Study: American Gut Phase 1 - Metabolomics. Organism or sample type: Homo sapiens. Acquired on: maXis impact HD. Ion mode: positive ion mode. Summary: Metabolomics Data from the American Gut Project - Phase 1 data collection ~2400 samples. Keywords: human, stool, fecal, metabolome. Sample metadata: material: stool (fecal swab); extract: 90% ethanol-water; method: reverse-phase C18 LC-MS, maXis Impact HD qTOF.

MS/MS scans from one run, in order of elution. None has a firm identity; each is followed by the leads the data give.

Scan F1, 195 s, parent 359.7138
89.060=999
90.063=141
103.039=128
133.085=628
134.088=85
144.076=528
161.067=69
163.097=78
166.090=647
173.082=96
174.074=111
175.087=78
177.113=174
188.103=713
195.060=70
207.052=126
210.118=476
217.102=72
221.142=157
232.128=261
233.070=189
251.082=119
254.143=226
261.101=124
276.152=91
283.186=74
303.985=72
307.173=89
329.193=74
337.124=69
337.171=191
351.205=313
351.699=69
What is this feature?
Small ions: 144.076 C5H10N3O2+, 103.039 C4H7O3+, 89.060 C4H9O2+. No confident formula. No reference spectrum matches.

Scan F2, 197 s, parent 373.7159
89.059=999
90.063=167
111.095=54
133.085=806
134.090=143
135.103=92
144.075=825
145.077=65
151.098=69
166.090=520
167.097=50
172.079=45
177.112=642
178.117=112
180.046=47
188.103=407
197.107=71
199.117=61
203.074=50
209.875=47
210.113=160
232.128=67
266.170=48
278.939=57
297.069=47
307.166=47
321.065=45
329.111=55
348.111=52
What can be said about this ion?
Small ions: 151.098 C7H11N4+, 89.059 C4H9O2+. No confident formula. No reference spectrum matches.

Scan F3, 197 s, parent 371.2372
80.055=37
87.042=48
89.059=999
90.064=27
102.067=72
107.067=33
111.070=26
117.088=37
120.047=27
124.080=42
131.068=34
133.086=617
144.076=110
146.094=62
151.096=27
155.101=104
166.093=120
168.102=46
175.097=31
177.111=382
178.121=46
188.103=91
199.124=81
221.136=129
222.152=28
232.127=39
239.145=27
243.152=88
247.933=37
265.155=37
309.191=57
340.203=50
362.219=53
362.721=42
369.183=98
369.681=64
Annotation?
Small ions: 144.076 C5H10N3O2+, 133.086 C6H13O3+, 89.059 C4H9O2+. No confident formula. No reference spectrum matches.

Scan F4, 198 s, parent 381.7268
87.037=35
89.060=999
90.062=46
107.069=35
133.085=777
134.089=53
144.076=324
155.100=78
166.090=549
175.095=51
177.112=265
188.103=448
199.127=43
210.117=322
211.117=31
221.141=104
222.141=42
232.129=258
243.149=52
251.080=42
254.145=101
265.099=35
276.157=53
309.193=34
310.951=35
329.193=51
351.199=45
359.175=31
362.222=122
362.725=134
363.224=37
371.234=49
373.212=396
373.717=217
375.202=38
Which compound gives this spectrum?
Small ions: 144.076 C5H10N3O2+, 89.060 C4H9O2+. No confident formula. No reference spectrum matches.

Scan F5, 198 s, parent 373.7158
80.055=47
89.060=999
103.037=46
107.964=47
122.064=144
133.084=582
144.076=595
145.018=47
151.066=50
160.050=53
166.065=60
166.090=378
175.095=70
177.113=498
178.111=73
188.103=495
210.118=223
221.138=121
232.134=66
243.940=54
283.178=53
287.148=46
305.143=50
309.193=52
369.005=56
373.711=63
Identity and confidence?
Small ions: 144.076 C5H10N3O2+, 89.060 C4H9O2+. No confident formula. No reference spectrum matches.

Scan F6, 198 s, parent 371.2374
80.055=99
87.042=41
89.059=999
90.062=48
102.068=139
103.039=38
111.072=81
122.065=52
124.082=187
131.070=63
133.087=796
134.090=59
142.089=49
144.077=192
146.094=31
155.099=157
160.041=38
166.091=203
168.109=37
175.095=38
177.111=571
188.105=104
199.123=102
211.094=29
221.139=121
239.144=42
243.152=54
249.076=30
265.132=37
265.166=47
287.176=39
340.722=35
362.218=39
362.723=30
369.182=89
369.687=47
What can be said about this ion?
Small ions: 131.070 C6H11O3+, 89.059 C4H9O2+. No confident formula. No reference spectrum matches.

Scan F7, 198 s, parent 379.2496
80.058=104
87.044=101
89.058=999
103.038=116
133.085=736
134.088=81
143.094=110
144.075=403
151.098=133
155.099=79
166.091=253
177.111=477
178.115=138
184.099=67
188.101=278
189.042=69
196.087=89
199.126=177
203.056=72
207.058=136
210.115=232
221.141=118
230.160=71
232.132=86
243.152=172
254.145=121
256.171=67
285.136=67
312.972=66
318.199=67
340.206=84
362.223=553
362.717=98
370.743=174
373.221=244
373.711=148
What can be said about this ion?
Ion formula probably C22H35O5+. A better scan would help confirm this.

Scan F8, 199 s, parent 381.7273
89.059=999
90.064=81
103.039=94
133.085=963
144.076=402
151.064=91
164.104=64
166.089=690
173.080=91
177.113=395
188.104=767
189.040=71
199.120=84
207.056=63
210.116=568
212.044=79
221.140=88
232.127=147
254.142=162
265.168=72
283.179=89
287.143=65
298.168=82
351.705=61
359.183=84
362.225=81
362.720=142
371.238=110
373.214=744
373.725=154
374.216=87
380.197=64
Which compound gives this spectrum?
Small ions: 144.076 C5H10N3O2+, 103.039 C4H7O3+, 89.059 C4H9O2+. No confident formula. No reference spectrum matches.

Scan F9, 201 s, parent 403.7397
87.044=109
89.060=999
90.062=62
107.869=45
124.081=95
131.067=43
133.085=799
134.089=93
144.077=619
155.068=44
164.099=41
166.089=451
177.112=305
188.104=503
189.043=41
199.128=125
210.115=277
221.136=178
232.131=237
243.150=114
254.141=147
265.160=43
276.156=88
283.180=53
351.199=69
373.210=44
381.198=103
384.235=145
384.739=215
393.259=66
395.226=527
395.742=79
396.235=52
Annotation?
Small ions: 89.060 C4H9O2+, 87.044 C4H7O2+. No confident formula. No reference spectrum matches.

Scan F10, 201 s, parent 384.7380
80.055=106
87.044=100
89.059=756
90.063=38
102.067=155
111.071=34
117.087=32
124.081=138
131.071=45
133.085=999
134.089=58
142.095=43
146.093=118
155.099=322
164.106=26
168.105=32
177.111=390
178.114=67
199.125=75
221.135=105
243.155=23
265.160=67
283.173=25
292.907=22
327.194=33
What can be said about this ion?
Small ions: 89.059 C4H9O2+, 87.044 C4H7O2+. No confident formula. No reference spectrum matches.

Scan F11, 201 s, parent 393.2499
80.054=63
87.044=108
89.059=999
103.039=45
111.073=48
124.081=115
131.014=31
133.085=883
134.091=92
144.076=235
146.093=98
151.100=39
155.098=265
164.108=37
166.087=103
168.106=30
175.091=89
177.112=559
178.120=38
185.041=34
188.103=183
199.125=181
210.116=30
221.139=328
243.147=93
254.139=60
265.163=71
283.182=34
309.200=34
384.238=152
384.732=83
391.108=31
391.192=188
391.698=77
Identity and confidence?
Small ions: 144.076 C5H10N3O2+, 89.059 C4H9O2+, 87.044 C4H7O2+. Tentative formulas, best first: C20H33N4O4+ (score 0.14, explains 57%). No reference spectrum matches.

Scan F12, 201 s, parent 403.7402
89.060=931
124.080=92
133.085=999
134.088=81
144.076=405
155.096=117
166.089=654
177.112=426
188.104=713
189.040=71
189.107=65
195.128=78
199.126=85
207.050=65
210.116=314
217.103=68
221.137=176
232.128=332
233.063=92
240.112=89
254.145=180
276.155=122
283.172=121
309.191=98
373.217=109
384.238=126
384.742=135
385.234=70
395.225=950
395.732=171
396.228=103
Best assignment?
Small ions: 144.076 C5H10N3O2+, 89.060 C4H9O2+. No confident formula. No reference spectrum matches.

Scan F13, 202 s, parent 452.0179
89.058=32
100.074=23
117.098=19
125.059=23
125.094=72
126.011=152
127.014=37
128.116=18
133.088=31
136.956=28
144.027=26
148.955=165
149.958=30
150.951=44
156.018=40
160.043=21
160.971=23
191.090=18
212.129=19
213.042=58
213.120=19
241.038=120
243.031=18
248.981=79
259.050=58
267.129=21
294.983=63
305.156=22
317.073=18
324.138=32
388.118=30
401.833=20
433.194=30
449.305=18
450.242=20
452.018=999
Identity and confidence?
No confident formula. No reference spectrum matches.

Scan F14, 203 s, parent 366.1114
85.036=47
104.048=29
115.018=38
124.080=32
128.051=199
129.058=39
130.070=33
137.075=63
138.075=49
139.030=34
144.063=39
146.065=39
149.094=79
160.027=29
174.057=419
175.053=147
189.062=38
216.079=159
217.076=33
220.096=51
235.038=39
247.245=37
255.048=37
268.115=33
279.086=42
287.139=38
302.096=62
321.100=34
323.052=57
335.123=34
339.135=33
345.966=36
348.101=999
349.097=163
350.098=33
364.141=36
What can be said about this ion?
Ion formula probably C16H20N3O5S+.
Annotated peaks: 137.075 C4H13N2OS+; 138.075 C4H12NO4+; 174.057 C7H12NO2S+; 175.053 C6H11N2O2S+; 216.079 C8H14N3O2S+; 220.096 C12H14NO3+; 302.096 C15H16N3O2S+ (CH2O2 + H2O lost); 348.101 C16H18N3O4S+ (H2O lost)

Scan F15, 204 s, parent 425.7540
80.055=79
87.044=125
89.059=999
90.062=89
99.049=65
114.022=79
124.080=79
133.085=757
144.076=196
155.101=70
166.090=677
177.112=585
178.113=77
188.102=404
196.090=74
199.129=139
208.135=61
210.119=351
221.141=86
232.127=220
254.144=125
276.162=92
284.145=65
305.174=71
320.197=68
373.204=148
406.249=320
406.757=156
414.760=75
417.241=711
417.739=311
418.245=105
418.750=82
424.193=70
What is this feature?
Small ions: 144.076 C5H10N3O2+, 89.059 C4H9O2+, 87.044 C4H7O2+. No confident formula. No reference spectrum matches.
